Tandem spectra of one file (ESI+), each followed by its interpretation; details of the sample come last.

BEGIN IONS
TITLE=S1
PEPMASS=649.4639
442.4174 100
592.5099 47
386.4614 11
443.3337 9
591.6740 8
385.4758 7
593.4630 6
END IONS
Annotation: The ion is C42H64O3P+. What was isolated is the M+2 isotope of that ion. RT = 1470 s

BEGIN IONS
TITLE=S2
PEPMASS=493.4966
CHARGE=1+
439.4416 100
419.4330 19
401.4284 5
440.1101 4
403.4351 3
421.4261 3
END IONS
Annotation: Best ion formula, uncertain: C33H65O2+. A better scan would help confirm this. Some main peaks are unassigned, so the spectrum may be mixed. RT = 1476 s

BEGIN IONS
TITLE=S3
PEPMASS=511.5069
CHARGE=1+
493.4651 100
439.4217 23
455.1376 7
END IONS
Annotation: Best ion formula, uncertain: C33H67O3+. A better scan would help confirm this. Some main peaks are unassigned, so the spectrum may be mixed. RT = 1477 s

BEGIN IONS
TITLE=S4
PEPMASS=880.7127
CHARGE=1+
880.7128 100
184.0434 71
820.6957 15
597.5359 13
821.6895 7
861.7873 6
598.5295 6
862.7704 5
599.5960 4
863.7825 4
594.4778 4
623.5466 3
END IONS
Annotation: Likely the lipid PC O-44:4 (C52H98NO7P, [M+H]+). A better scan would help confirm this. RT = 1480 s.
Peak assignments: 880.7128 = precursor; 820.6957 = C50H95NO5P+ (loss of C2H4O2); 599.5960 = C38H79O4+; 598.5295 = C36H73NO3P+; 597.5359 = C37H74O3P+

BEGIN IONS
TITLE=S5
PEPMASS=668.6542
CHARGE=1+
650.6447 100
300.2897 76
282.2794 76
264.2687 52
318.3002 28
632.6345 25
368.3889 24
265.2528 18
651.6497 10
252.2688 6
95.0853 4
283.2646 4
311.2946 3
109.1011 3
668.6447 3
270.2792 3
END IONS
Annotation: Likely the lipid Cer 42:0;O3 (C42H85NO4, [M+H]+). RT = 1480 s.
Peak assignments: 650.6447 = C42H84NO3+ (loss of H2O); 632.6345 = C42H82NO2+ (loss of 2 H2O); 368.3889 = C24H50NO+; 318.3002 = C18H40NO3+; 300.2897 = C18H38NO2+; 282.2794 = C18H36NO+; 265.2528 = C18H33O+; 264.2687 = C18H34N+; 252.2688 = C17H34N+; 95.0853 = C7H11+

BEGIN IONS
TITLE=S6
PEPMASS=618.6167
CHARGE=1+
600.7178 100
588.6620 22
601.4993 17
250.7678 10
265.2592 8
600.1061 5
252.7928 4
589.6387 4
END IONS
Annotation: Likely inorganic or metal-containing ion. RT = 1483 s

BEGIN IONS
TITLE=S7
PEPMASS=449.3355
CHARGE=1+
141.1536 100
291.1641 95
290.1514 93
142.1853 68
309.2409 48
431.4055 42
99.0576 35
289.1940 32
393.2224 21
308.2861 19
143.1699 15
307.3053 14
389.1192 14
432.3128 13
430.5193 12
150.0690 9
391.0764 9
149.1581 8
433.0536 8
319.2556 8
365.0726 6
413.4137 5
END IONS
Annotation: Best ion formula, uncertain: C26H45N2O4+. A better scan would help confirm this. Some main peaks are unassigned, so the spectrum may be mixed. RT = 1485 s

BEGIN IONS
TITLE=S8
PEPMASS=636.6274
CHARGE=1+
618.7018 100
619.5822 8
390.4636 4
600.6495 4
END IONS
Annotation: Best ion formula, uncertain: C41H82NO3+. A better scan would help confirm this. Some main peaks are unassigned, so the spectrum may be mixed. RT = 1488 s

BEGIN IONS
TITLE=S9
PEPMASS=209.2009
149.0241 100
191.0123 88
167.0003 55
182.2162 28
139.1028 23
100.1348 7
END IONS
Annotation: The ion is C13H25N2+. A better scan would help confirm this. Some main peaks are unassigned, so the spectrum may be mixed. RT = 1492 s

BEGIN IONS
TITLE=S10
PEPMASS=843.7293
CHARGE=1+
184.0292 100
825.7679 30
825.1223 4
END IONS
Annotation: Lipid SM 44:1;O2 (C49H99N2O6P, [M+H]+); chains and positions are not fixed. A better scan would help confirm this. RT = 1497 s.
Peak assignments: 184.0292 = C8H9O3P+•

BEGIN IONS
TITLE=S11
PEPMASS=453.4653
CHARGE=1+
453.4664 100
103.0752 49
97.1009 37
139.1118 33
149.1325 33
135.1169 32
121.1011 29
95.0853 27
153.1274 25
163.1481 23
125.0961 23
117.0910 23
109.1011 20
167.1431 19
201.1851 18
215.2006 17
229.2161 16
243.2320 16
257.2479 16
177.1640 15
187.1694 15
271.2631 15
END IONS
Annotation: Best ion formula, uncertain: C30H61O2+. Likely class: Fatty Acyls. RT = 1501 s.
Peak assignments: 453.4664 = precursor; 271.2631 = C17H35O2+ (loss of C13H26); 257.2479 = C16H33O2+ (loss of C14H28); 243.2320 = C15H31O2+; 229.2161 = C14H29O2+; 215.2006 = C13H27O2+; 201.1851 = C12H25O2+; 187.1694 = C11H23O2+; 177.1640 = C13H21+; 167.1431 = C11H19O+; 163.1481 = C12H19+; 153.1274 = C10H17O+; 149.1325 = C11H17+; 139.1118 = C9H15O+; 135.1169 = C10H15+; 125.0961 = C8H13O+; 121.1011 = C9H13+; 117.0910 = C6H13O2+; 109.1011 = C8H13+; 103.0752 = C5H11O2+; 97.1009 = C7H13+; 95.0853 = C7H11+

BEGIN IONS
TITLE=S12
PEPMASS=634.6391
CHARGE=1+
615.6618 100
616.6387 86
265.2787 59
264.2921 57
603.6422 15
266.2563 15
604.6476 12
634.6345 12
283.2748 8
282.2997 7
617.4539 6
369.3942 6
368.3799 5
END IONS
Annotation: Best ion formula, uncertain: C42H82NO2+. What was isolated is the M+2 isotope of that ion. RT = 1514 s

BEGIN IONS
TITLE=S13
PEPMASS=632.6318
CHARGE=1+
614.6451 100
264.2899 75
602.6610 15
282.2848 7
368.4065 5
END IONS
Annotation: The ion is C42H82NO2+. A better scan would help confirm this. Some main peaks are unassigned, so the spectrum may be mixed. RT = 1516 s

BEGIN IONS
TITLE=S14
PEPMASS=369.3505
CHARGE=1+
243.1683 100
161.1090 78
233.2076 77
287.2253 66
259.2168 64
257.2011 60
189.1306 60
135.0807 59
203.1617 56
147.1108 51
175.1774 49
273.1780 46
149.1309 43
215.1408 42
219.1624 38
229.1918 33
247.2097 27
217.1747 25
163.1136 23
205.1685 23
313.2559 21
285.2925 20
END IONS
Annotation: Best ion formula, uncertain: C27H45+. A better scan would help confirm this. Some main peaks are unassigned, so the spectrum may be mixed. RT = 1517 s

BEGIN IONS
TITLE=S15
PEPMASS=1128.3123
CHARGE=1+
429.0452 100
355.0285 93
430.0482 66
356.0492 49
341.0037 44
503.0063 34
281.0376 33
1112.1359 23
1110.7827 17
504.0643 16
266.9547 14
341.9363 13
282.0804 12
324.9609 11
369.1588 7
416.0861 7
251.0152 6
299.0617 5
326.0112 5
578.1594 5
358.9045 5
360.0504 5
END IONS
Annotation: Likely siloxane background ion. A better scan would help confirm this. RT = 1523 s

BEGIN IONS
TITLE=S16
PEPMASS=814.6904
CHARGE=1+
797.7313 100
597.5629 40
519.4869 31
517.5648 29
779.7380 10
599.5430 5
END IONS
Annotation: The ion is C51H92NO6+. A better scan would help confirm this. Some main peaks are unassigned, so the spectrum may be mixed. RT = 1530 s

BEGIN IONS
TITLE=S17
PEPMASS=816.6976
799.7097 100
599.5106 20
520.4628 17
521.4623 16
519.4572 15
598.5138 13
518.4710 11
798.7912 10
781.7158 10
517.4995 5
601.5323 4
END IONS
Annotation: Best ion formula, uncertain: C51H92NO6+. What was isolated is the M+2 isotope of that ion. RT = 1534 s

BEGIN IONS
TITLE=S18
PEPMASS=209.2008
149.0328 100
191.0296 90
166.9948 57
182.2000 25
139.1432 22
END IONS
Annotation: The ion is C13H25N2+. A better scan would help confirm this. Some main peaks are unassigned, so the spectrum may be mixed. RT = 1535 s

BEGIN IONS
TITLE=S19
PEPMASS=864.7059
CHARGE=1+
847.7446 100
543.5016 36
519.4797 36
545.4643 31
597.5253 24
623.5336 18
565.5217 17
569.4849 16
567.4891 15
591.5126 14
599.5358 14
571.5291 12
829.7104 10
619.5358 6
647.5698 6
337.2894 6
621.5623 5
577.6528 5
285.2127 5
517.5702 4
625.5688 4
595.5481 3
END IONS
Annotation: Best ion formula, uncertain: C55H94NO6+. RT = 1536 s

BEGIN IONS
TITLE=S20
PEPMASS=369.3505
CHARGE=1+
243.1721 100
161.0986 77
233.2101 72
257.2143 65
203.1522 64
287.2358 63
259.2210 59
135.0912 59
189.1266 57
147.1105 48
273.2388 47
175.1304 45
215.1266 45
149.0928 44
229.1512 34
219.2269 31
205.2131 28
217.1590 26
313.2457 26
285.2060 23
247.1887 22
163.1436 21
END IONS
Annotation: The ion is C27H45+. A better scan would help confirm this. Some main peaks are unassigned, so the spectrum may be mixed. RT = 1541 s

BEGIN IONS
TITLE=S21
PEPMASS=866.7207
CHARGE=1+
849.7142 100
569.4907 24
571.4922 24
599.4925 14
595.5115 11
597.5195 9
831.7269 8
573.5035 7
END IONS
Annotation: Best ion formula, uncertain: C55H96NO6+. RT = 1545 s

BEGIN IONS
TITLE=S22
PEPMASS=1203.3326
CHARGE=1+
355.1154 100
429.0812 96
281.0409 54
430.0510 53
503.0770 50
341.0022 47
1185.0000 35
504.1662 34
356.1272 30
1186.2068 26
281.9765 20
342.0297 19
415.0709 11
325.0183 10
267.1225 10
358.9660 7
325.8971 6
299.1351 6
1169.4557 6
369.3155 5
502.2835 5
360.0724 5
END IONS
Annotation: Likely siloxane background ion. A better scan would help confirm this. RT = 1547 s

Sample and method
Sample origin: Homo sapiens
Method: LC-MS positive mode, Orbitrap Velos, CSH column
Extract: modified Folch chloroform/methanol
Material: plasma
Study: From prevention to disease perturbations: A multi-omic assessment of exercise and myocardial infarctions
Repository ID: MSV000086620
